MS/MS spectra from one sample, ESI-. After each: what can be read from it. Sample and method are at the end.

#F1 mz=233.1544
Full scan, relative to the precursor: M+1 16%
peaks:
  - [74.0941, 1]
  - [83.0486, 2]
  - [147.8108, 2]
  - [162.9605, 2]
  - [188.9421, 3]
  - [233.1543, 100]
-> Reads as inorganic or metal-containing ion. This scan alone may not settle the call. tR 38.9 min. Energy setting: 21.5.

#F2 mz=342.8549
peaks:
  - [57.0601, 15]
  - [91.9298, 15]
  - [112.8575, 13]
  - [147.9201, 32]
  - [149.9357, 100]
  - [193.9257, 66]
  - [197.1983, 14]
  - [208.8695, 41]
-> Reads as inorganic or metal-containing ion. tR 38.9 min. Energy setting: 21.5.

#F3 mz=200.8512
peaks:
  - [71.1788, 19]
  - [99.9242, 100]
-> Reads as inorganic or metal-containing ion. This scan alone may not settle the call. The spectrum may be mixed. tR 38.9 min. Energy setting: 21.5.

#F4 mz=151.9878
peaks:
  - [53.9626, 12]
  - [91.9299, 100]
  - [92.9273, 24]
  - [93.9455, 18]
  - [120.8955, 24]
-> Reads as inorganic or metal-containing ion. tR 38.9 min. Energy setting: 21.5.

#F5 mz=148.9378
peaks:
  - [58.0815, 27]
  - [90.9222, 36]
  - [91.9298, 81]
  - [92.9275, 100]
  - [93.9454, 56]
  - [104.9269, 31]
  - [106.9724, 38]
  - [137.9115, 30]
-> Reads as inorganic or metal-containing ion. The spectrum may be mixed. tR 38.9 min. Energy setting: 21.5.

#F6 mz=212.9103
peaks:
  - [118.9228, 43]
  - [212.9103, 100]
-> Reads as inorganic or metal-containing ion. tR 38.9 min. Energy setting: 21.5.

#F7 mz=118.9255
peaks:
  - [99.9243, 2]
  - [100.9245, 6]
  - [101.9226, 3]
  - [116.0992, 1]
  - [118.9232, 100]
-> Reads as inorganic or metal-containing ion. The spectrum may be mixed. tR 38.9 min. Energy setting: 21.5.

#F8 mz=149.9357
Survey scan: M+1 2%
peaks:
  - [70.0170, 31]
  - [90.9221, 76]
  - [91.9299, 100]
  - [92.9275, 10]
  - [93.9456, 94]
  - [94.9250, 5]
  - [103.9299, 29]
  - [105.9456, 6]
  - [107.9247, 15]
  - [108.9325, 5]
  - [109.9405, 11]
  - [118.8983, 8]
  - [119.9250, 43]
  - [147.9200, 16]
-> Reads as inorganic or metal-containing ion. tR 39.0 min. Energy setting: 21.5.

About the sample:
Source: Solanum lycopersicum
Instrument: Thermo Q Exactive Plus Orbitrap
Strain: Moneymaker
Treatment: hypoxia (48 h waterlogging)
Material: roots
Extract: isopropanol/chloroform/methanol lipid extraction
Method: C30 reversed phase, negative mode
Sample: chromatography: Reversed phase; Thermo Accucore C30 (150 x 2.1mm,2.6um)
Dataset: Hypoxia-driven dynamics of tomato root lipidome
